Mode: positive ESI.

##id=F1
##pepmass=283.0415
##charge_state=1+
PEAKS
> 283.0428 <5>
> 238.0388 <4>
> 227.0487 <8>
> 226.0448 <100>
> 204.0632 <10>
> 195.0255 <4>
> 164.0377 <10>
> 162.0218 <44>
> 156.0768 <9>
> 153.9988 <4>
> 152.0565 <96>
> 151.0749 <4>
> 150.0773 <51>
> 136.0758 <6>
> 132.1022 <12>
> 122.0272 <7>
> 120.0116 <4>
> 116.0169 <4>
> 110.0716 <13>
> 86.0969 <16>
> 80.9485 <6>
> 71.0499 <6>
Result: C8H15N2O5S2+; most likely C8H14N2O5S2 as [M+H]+. No structure assigned. Likely class: Carboxylic acids and derivatives. Confidence 0.74. Retention 20 s.
Candidates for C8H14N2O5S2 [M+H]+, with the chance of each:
48% n-monoacetylcystine, CC(=O)NC(CSSCC(N)C(=O)O)C(=O)O
5% CC(SSCC(N)C(=O)O)C(=O)NCC(=O)O
3% CC(=O)C(SSCC(N)C(=O)O)C(N)C(=O)O
44% something else
Peaks:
71.0499: C4H7O+
86.0969: C5H12N+ (C3H3NO5S2 lost)
120.0116: C3H6NO2S+ (C5H9NO3S lost)
122.0272: C3H8NO2S+ (C5H7NO3S lost)
132.1022: C6H14NO2+ (C2HNO3S2 lost)
136.0758: C8H10NO+ (H5NO4S2 lost)
152.0565: C5H14NS2+ (C3HNO5 lost)
153.9988: C3H8NO2S2+ (C5H7NO3 lost)
162.0218: C5H8NO3S+ (C3H7NO2S lost)
164.0377: C5H10NO3S+ (C3H5NO2S lost)
283.0428: C8H15N2O5S2+ (precursor)

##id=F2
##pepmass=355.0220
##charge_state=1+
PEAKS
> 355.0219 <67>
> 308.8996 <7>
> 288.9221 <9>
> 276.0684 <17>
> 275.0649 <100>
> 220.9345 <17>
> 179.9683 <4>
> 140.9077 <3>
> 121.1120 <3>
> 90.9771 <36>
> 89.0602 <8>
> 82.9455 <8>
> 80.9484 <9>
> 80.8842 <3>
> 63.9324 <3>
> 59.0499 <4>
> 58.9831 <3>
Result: Ion formula probably C15H16O4PS2+. Confidence 0.89. Retention 178 s.

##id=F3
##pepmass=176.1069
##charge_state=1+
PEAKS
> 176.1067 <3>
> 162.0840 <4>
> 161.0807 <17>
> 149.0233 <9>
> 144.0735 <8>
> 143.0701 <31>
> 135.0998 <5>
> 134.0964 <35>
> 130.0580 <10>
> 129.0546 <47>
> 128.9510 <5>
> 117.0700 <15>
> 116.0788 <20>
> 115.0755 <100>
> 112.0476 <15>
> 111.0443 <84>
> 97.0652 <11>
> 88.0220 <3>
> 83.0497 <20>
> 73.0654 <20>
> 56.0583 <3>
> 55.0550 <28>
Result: Ion formula probably C11H14NO+. Much of the strong signal is not assigned to this ion. Retention 191 s.

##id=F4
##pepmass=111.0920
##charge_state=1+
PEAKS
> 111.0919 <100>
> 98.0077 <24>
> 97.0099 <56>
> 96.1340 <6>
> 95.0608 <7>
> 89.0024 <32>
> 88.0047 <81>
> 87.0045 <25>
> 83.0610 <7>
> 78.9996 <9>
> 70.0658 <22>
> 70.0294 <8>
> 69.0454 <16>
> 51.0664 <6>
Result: Ion formula C6H11N2+; adduct and structure open. This scan alone may not settle the call. Retention 402 s.

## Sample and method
Sample origin: Homo sapiens
Mass spectrometer: Q Exactive
Study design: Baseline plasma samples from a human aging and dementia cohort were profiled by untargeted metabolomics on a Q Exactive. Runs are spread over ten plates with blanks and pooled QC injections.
Material: blood plasma
Study: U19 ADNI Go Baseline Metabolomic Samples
